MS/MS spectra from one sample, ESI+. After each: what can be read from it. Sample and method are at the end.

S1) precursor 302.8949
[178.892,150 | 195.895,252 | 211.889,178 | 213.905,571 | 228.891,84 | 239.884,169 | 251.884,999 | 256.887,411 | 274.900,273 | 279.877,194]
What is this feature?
Reads as inorganic or metal-containing ion. Elutes at 509 s.

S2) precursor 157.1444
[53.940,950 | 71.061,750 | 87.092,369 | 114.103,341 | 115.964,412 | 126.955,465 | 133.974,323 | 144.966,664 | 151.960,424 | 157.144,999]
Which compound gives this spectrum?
Reads as inorganic or metal-containing ion. Elutes at 509 s.

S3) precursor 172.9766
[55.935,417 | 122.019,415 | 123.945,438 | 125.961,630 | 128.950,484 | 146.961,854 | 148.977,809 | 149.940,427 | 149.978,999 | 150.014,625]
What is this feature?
Reads as inorganic or metal-containing ion. Elutes at 510 s.

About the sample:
Instrument: Orbitrap
Run type: pooled QC
